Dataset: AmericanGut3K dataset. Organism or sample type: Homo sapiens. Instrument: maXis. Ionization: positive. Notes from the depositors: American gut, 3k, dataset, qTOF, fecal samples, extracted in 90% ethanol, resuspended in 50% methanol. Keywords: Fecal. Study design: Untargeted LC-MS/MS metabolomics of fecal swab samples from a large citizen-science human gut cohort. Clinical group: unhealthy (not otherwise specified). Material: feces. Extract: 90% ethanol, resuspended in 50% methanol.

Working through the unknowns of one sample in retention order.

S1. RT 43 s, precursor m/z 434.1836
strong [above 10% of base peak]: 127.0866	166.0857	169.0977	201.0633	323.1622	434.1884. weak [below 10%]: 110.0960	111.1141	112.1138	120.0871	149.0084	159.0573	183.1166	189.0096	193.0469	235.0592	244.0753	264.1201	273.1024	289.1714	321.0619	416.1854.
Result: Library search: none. No formula scored well. Small ions: 169.0977 C8H13N2O2+, 127.0866 C6H11N2O+, 110.0960 C7H12N+.

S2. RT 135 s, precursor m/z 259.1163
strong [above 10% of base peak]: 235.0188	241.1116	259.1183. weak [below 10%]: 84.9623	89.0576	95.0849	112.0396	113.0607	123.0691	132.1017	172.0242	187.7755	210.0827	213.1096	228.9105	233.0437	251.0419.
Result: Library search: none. No formula scored well. Precursor loses CH2O2 to 213.1096. Small ions: 112.0396 C5H6NO2+.

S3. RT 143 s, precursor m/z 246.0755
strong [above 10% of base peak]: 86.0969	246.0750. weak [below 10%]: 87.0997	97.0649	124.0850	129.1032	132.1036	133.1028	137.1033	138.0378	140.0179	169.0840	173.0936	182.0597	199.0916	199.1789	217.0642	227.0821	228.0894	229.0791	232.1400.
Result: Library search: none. Tentative formulas, best first: C13H12NO4+, score 0.13. Small ions: 86.0969 C5H12N+.

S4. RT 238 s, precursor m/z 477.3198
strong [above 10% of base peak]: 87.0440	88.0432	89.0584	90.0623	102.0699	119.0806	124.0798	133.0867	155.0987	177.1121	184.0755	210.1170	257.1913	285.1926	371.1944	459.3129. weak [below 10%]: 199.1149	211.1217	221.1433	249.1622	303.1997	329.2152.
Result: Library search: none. No formula scored well. Small ions: 87.0440 C4H7O2+.

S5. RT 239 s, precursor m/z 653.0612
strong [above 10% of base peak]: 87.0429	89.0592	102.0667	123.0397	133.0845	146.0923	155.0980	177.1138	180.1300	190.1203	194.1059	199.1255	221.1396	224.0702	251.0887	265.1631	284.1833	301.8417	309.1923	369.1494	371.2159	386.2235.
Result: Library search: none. No formula scored well. Small ions: 146.0923 C5H12N3O2+, 89.0592 C4H9O2+.

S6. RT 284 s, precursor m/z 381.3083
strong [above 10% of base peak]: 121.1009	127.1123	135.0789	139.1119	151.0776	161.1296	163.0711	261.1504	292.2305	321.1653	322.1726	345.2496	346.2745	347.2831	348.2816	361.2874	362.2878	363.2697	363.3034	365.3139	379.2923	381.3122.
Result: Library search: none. No formula scored well. Small ions: 139.1119 C9H15O+, 127.1123 C8H15O+, 121.1009 C9H13+.

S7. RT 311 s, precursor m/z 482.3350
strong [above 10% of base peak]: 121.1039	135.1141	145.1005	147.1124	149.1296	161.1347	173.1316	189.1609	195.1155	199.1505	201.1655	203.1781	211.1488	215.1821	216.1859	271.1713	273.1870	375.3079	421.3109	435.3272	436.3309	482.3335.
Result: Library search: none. No formula scored well.

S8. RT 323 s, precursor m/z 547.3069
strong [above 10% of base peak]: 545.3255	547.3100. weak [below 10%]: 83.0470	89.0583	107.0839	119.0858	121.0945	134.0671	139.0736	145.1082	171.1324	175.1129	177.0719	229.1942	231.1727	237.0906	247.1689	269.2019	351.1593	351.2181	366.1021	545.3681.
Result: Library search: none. No formula scored well. Small ions: 145.1082 C5H13N4O+, 119.0858 C9H11+.
